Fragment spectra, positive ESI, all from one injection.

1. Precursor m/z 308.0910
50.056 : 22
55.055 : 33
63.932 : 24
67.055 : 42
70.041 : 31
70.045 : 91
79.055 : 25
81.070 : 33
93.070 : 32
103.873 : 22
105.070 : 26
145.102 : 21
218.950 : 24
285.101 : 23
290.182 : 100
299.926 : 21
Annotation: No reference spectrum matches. No confident formula. Small ions: 145.102 C11H13+, 93.070 C7H9+, 81.070 C6H9+, 79.055 C6H7+, 67.055 C5H7+, 55.055 C4H7+. RT = 4.8 min

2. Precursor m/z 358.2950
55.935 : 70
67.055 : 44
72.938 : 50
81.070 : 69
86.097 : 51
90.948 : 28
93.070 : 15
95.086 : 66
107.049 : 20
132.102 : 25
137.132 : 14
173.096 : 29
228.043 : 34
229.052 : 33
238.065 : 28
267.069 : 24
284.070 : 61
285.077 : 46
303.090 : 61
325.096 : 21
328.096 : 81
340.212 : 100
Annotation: Ion formula probably C20H40NO4+. Some main peaks are unassigned, so the spectrum may be mixed. RT = 4.8 min

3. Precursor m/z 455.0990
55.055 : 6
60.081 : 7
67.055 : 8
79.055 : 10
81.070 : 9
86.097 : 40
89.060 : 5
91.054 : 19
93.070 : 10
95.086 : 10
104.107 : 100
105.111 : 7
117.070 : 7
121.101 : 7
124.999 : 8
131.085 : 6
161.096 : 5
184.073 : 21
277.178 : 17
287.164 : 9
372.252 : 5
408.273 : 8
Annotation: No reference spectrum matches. No confident formula. Small ions: 121.101 C9H13+, 117.070 C9H9+, 104.107 C5H14NO+, 95.086 C7H11+, 93.070 C7H9+, 91.054 C7H7+, 89.060 C4H9O2+, 86.097 C5H12N+, 81.070 C6H9+, 79.055 C6H7+, 67.055 C5H7+, 60.081 C3H10N+, 55.055 C4H7+. Commonly read as 104.107 (choline), 91.054 (benzyl or tropylium), though other structures fit. RT = 4.8 min

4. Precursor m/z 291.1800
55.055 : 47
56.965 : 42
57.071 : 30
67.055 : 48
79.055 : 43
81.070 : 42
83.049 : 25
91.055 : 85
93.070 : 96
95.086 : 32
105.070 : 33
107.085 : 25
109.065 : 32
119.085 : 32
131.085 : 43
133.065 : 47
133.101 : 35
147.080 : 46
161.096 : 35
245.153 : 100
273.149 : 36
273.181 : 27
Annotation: Ion C14H27O6+, likely [M+H]+ of C14H26O6; structure open. This scan alone may not settle the call. (p = 0.92). RT = 4.8 min.
Fragment ions: 55.055 = C4H7+; 57.071 = C4H9+; 67.055 = C5H7+; 79.055 = C6H7+; 81.070 = C6H9+; 83.049 = C5H7O+; 91.055 = C7H7+; 93.070 = C7H9+; 95.086 = C7H11+; 105.070 = C8H9+; 107.085 = C8H11+; 109.065 = C7H9O+; 119.085 = C9H11+; 131.085 = C10H11+; 133.065 = C9H9O+; 133.101 = C10H13+; 147.080 = C10H11O+; 161.096 = C11H13O+
Candidates for C14H26O6 [M+H]+, with the chance of each: 6-[2-(2-butoxyethoxy)ethoxy]-6-oxohexanoic acid, CCCCOCCOCCOC(=O)CCCCC(=O)O (0.42); not listed (0.58)

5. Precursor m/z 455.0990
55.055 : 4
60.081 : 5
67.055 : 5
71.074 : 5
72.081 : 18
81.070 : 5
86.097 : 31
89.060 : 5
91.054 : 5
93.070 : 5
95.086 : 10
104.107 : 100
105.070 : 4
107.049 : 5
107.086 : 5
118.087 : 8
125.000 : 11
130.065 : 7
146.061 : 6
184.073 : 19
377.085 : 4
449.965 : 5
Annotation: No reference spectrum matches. No confident formula. Small ions: 118.087 C5H12NO2+, 104.107 C5H14NO+, 95.086 C7H11+, 93.070 C7H9+, 86.097 C5H12N+, 81.070 C6H9+, 72.081 C4H10N+. Commonly read as 104.107 (choline), though other structures fit. RT = 4.8 min

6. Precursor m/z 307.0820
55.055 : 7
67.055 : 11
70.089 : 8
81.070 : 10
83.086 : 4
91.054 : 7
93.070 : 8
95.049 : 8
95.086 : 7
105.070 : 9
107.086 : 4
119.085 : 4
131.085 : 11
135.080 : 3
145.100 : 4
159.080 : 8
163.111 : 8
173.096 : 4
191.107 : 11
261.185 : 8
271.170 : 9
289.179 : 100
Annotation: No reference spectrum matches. No confident formula. Small ions: 105.070 C8H9+, 95.086 C7H11+, 93.070 C7H9+, 91.054 C7H7+, 81.070 C6H9+, 67.055 C5H7+, 55.055 C4H7+. RT = 4.8 min

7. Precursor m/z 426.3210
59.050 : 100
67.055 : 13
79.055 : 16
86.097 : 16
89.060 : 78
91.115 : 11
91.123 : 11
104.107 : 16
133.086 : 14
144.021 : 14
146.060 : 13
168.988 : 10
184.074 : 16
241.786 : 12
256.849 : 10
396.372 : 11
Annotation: Likely cholic acid, CC(CCC(=O)O)C1CCC2C3C(O)CC4CC(O)CCC4(C)C3CC(O)C12C or a close isomer (C24H40O5, [M+NH4]+). This scan alone may not settle the call. (p = 0.80). RT = 4.8 min.
Fragment ions: 59.050 = C3H7O+; 67.055 = C5H7+; 79.055 = C6H7+
Candidates for C24H40O5 [M+NH4]+, with the chance of each: cholic acid, CC(CCC(=O)O)C1CCC2C3C(O)CC4CC(O)CCC4(C)C3CC(O)C12C (0.45); 1,3,12-Trihydroxycholan-24-oic acid, CC(CCC(=O)O)C1CCC2C3CCC4CC(O)CC(O)C4(C)C3CC(O)C12C (0.05); Cygnocholic acid, CC(CCC(=O)O)C1CC(O)C2C3C(O)CC4CC(O)CCC4(C)C3CCC12C (0.04); 6a,12a-Dihydroxylithocholic acid, CC(CCC(=O)O)C1CCC2C3CC(O)C4CC(O)CCC4(C)C3CC(O)C12C (0.04); avicholic acid, CC(CCC(=O)O)C1C(O)CC2C3C(O)CC4CC(O)CCC4(C)C3CCC21C (0.03); not listed (0.39)

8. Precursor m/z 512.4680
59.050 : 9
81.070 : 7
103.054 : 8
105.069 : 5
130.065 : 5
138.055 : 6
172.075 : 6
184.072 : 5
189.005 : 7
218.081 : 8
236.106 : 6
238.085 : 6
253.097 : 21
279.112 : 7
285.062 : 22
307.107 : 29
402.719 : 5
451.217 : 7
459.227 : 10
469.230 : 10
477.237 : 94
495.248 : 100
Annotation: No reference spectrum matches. No confident formula. Small ions: 103.054 C8H7+, 81.070 C6H9+, 59.050 C3H7O+. RT = 4.9 min

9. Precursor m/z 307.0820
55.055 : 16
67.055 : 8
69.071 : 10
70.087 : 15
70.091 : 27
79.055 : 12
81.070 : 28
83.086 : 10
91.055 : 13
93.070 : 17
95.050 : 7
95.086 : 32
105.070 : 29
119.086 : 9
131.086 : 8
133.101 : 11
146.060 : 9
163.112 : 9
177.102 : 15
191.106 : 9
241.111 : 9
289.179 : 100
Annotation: Ion formula probably C16H11N4O3+. This spectrum alone may not be enough to confirm it. RT = 4.9 min

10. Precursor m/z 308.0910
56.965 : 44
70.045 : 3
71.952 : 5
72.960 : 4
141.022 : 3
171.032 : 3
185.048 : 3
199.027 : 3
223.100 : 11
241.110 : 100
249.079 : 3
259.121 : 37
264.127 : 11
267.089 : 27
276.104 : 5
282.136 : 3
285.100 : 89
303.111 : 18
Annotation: Likely metal adduct ion. (p = 0.63). RT = 4.9 min

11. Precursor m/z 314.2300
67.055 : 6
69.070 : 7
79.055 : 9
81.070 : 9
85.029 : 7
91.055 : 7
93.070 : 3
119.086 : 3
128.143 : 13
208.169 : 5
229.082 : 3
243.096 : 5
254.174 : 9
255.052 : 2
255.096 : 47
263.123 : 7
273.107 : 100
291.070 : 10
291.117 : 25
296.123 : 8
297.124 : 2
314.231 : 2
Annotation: Ion formula probably C17H32NO4+. This scan alone may not settle the call. Some main peaks are unassigned, so the spectrum may be mixed. RT = 4.9 min

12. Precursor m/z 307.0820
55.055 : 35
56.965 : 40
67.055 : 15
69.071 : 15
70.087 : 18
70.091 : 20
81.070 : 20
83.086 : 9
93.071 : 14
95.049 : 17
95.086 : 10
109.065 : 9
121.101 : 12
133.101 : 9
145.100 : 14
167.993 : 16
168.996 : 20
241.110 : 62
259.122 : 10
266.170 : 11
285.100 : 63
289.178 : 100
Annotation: Ion formula probably C16H11N4O3+. This spectrum alone may not be enough to confirm it. RT = 4.9 min

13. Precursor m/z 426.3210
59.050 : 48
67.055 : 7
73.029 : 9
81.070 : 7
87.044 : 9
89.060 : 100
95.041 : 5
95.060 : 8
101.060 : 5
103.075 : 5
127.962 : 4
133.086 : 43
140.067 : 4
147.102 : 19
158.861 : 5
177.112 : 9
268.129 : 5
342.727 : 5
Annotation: Ion formula probably C24H44NO5+. (p = 0.70). RT = 4.9 min.
Fragment ions: 59.050 = C3H7O+; 67.055 = C5H7+; 73.029 = C3H5O2+; 81.070 = C6H9+; 87.044 = C4H7O2+; 101.060 = C5H9O2+; 103.075 = C5H11O2+; 147.102 = C7H15O3+

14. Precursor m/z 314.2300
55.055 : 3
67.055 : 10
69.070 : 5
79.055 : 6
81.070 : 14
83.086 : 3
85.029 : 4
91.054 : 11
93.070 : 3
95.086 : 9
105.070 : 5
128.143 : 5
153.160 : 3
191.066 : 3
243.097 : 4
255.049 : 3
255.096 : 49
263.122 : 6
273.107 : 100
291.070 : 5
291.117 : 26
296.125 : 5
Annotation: Ion formula probably C17H32NO4+. This scan alone may not settle the call. Some main peaks are unassigned, so the spectrum may be mixed. RT = 4.9 min

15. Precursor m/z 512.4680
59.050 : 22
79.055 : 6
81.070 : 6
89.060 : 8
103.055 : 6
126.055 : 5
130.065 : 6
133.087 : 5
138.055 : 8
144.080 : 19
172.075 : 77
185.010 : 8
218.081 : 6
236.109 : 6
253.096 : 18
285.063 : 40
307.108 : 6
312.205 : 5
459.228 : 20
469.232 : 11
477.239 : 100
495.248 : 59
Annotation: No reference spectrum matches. No confident formula. Small ions: 103.055 C8H7+, 89.060 C4H9O2+, 81.070 C6H9+, 79.055 C6H7+, 59.050 C3H7O+. RT = 4.9 min

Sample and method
Source: Papio
Mass spectrometer: Q Exactive
Preparation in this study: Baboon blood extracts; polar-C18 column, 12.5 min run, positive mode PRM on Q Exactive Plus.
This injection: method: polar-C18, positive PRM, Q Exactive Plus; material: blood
Dataset: Massive UTEP BB Pos PRM 04192019
